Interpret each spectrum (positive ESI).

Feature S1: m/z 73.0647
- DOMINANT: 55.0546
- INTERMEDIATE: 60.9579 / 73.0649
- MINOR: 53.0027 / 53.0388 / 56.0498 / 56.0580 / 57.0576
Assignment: Neutral losses: H2O to 55.0546. C4H9O+; most likely C4H8O as [M+H]+. No structure assigned. Eluted at 3.5 min.
Candidates for C4H8O [M+H]+, with the chance of each: Tetrahydrofuran, C1CCOC1 (34%) | Butanone, CCC(C)=O (8%) | 2-methylpropanal, CC(C)C=O (6%) | Cyclobutanol, OC1CCC1 (3%) | other (49%)

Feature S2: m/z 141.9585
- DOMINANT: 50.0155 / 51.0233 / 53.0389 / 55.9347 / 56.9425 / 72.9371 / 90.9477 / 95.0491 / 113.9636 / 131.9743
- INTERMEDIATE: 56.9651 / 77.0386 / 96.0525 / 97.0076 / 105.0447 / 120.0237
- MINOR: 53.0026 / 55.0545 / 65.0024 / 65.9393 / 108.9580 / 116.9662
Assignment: Reads as iron adduct ion (FeC3H4NO2+). Eluted at 3.5 min.

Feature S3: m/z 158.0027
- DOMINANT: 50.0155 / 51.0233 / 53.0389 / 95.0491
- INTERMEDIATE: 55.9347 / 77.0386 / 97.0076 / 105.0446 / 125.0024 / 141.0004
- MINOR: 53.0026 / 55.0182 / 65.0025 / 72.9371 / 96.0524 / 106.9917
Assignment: Unknown. Eluted at 3.5 min.

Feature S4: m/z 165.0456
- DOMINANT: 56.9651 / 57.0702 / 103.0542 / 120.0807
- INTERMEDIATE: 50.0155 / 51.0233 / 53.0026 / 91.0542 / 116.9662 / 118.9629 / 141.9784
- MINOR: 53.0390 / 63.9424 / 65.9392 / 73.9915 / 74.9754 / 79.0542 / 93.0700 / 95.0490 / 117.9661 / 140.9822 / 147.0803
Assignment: Low-mass fragments fit 103.0542 C8H7+, 91.0542 C7H7+, 79.0542 C6H7+, 51.0233 C4H3+. Eluted at 3.5 min.

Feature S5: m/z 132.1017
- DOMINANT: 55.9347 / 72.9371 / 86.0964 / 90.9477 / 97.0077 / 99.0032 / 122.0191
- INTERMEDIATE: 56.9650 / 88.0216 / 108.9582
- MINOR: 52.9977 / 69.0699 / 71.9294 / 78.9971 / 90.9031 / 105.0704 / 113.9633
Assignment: Neutral losses: CH2O2 to 86.0964. Ion formula C6H14NO2+; adduct and structure open. Some main peaks are unassigned, so the spectrum may be mixed. Eluted at 3.5 min.

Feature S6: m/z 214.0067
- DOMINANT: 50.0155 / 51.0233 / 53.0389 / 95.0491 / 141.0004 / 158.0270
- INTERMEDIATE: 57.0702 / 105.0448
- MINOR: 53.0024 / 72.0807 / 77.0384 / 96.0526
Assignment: Unknown. Eluted at 3.5 min.

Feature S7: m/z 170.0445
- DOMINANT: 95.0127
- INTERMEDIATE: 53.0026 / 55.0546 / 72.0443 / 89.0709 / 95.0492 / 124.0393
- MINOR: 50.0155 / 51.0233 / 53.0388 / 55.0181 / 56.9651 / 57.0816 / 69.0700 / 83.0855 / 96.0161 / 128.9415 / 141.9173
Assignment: Neutral losses: CH2O2 to 124.0393, C2H5NO2 to 95.0127. Tentatively N-(2-furoyl)glycine, O=C(O)CNC(=O)c1ccco1 (C7H7NO4, [M+H]+). Eluted at 3.4 min.
Candidates for C7H7NO4 [M+H]+, with the chance of each: N-(2-furoyl)glycine, O=C(O)CNC(=O)c1ccco1 (61%) | other (39%)

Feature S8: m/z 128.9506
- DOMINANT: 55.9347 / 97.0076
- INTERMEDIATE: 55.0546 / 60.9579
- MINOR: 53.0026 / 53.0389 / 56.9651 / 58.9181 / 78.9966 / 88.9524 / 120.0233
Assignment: Reads as iron adduct ion (FeC2H3NO2+). Eluted at 3.5 min.

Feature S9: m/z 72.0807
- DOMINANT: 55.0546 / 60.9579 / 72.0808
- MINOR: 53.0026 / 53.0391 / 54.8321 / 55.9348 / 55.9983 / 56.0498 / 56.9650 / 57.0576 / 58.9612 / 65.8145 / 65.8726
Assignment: Neutral losses: NH3 to 55.0546. Ion formula C4H10N+; adduct and structure open. Eluted at 3.4 min.

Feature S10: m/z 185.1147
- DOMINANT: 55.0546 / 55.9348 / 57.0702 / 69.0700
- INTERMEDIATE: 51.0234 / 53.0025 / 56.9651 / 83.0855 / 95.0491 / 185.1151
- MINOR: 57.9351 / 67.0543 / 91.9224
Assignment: Low-mass fragments fit 57.0702 C4H9+. Candidate ion formulas, none certain: C8H18NaO3+ (score 0.10, explains 71%). Eluted at 3.6 min.

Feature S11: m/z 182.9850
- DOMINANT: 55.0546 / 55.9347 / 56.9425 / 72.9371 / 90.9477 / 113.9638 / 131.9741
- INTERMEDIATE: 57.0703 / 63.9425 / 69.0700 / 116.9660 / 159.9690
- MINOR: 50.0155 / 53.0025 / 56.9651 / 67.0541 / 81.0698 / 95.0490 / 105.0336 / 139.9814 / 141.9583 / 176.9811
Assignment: Reads as inorganic or metal-containing ion. Eluted at 3.6 min.

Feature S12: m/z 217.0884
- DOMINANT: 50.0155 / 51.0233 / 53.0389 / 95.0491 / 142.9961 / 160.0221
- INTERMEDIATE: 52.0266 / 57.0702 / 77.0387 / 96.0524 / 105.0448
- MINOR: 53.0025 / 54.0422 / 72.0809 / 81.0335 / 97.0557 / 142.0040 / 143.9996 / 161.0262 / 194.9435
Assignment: Low-mass fragments fit 95.0491 C6H7O+, 57.0702 C4H9+, 53.0389 C4H5+, 51.0233 C4H3+. Eluted at 3.5 min.

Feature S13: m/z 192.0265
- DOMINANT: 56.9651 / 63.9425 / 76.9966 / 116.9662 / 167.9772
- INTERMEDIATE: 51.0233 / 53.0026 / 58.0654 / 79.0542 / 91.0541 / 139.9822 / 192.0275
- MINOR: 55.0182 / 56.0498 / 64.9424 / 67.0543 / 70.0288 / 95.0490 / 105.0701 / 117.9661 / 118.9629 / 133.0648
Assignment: Ion formula C7H7NNaO4+; adduct and structure open. Another ion of the same compound would help confirm this. Some main peaks are unassigned, so the spectrum may be mixed. Eluted at 3.4 min.

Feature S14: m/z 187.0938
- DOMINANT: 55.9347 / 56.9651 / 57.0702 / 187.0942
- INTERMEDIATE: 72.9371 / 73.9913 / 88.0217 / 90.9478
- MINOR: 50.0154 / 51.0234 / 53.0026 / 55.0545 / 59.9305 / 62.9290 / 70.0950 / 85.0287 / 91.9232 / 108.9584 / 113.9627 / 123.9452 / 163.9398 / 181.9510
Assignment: Low-mass fragments fit 57.0702 C4H9+. Eluted at 3.5 min.

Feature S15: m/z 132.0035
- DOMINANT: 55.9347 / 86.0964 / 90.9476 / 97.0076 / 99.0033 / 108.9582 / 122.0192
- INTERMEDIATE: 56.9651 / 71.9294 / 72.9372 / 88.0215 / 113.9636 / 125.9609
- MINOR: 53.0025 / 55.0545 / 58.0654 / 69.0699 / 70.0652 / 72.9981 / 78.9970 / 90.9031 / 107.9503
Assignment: Unknown. Eluted at 3.4 min.

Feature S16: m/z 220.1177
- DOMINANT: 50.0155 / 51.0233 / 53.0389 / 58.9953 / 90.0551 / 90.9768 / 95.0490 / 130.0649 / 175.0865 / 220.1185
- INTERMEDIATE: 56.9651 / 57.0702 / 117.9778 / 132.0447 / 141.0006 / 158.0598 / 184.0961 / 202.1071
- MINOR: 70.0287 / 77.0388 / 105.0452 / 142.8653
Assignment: Neutral losses: H2O to 202.1071, 2 H2O to 184.0961. [M+H]+ of C9H17NO5, probably pantothenic acid, CC(C)(CO)C(O)C(=O)NCCC(=O)O. Eluted at 3.4 min.
Candidates for C9H17NO5 [M+H]+, with the chance of each: pantothenic acid, CC(C)(CO)C(O)C(=O)NCCC(=O)O (74%) | CC(C)(CO)C(O)C(=O)OCCC(N)=O (7%) | 3-[(2,5-dihydroxy-4-methylpentanoyl)amino]propanoic acid, CC(CO)CC(O)C(=O)NCCC(=O)O (4%) | 3-[(2,4-dihydroxy-4-methylpentanoyl)amino]propanoic acid, CC(C)(O)CC(O)C(=O)NCCC(=O)O (3%) | other (12%)

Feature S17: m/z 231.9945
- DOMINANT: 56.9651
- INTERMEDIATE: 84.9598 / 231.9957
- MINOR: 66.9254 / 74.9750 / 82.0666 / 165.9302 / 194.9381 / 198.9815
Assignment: Reads as calcium adduct ion (CaC12H4N2O+). Eluted at 3.4 min.

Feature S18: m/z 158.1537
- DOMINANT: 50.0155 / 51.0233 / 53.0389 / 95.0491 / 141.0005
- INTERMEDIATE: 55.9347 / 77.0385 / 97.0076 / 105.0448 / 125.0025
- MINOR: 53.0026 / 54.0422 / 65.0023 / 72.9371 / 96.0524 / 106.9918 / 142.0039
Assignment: Tentative composition C9H20NO+. The call may need more than this one scan. Some main peaks are unassigned, so the spectrum may be mixed. Eluted at 3.4 min.

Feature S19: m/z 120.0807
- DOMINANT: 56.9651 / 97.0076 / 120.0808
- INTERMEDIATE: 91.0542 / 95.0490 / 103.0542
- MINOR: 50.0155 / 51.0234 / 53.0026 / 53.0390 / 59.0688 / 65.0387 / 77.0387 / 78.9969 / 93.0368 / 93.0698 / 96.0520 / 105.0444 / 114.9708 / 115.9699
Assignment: Neutral losses: NH3 to 103.0542. Ion formula C8H10N+; adduct and structure open. May be an in-source fragment. Some main peaks are unassigned, so the spectrum may be mixed. Eluted at 3.4 min.

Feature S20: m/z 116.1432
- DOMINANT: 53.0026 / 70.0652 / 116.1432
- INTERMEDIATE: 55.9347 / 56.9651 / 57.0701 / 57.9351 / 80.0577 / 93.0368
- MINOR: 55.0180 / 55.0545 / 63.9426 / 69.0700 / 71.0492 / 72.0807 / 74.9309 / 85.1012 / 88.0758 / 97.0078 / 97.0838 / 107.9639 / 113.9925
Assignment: Neutral losses: C3H9N to 57.0701. Low-mass fragments fit 85.1012 C6H13+, 72.0807 C4H10N+, 57.0701 C4H9+. Eluted at 3.5 min.

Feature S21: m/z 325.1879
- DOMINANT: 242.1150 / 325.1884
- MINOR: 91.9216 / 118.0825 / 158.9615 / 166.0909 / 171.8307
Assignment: Tentative composition C18H26N2NaO2+. Eluted at 3.5 min.

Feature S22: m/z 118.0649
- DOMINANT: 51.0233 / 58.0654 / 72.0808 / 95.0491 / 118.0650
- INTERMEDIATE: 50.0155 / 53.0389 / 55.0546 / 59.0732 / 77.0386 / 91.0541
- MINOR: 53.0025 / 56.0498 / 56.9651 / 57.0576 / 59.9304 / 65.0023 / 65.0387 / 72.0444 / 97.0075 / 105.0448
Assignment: Neutral losses: HCN to 91.0541. Ion formula C8H8N+; adduct and structure open. Eluted at 3.5 min.

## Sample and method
Species: Homo sapiens
MS platform: Q Exactive
This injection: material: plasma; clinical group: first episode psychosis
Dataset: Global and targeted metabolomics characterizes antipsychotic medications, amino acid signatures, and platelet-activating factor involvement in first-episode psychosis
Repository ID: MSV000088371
